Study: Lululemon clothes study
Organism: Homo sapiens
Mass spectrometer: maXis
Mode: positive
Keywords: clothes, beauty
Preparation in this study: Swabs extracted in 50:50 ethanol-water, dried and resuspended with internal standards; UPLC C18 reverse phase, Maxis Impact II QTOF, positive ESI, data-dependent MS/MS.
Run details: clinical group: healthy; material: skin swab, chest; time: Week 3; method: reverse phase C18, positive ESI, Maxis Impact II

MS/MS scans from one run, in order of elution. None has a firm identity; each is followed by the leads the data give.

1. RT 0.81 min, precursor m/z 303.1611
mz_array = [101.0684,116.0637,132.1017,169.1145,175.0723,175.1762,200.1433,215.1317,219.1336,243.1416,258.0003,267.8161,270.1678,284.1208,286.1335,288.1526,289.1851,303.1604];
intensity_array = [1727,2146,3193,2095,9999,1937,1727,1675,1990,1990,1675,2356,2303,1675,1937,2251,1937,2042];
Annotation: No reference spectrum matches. Formula: undetermined. Mass differences fit NH3 to 286.1335, C2H4O2 to 243.1416.

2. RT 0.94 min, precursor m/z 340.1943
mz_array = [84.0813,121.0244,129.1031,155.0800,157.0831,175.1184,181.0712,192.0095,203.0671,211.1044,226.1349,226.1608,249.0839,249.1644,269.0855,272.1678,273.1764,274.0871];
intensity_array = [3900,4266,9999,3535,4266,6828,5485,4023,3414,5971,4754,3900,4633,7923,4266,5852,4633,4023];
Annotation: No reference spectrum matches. Formula: undetermined. Low-mass fragments fit 84.0813 C5H10N+. Commonly read as 84.0813 (lysine or pipecolate immonium), though other structures fit.

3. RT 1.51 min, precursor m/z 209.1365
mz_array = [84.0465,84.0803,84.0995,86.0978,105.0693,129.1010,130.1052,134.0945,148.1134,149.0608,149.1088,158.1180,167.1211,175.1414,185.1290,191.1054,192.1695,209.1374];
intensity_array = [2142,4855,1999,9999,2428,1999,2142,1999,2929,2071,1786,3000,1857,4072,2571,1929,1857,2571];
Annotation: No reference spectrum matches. Formula: undetermined. Low-mass fragments fit 86.0978 C5H12N+, 84.0803 C5H10N+. Commonly read as 86.0978 (leucine or isoleucine immonium), 84.0803 (lysine or pipecolate immonium), though other structures fit.

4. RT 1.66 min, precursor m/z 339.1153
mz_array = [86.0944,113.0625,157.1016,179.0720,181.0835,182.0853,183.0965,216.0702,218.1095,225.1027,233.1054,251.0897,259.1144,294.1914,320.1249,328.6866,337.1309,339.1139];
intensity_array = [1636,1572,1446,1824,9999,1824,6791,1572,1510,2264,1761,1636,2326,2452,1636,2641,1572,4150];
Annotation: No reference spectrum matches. Candidate ion formulas, none certain: C16H17F2N2O4+ (score 0.30, explains 68%).

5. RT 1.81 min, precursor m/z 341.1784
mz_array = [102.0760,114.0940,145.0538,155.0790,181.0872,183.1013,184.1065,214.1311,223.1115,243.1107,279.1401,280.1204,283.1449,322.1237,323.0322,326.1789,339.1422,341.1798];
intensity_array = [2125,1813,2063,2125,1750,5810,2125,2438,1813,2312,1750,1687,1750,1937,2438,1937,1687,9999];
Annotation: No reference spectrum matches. Formula: undetermined.

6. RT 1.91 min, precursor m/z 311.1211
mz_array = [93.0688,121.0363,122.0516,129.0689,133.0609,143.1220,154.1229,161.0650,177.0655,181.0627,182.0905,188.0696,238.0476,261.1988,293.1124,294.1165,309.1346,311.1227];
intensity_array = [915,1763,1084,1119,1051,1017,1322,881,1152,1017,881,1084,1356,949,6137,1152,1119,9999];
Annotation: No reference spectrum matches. Candidate ion formulas, none certain: C12H20N2NaO6+ (score 0.13, explains 69%). Mass differences fit H2O to 293.1124.

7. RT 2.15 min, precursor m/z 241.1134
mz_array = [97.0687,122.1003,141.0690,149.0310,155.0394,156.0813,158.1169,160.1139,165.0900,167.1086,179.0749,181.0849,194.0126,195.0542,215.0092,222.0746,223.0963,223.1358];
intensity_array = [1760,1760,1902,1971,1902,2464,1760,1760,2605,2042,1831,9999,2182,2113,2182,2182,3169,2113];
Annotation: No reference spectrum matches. Formula: undetermined.

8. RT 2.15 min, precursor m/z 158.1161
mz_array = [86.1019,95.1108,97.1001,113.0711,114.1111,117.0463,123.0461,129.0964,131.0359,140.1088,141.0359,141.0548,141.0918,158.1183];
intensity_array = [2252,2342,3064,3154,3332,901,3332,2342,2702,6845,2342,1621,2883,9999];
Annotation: Ion formula probably C8H16NO2+.
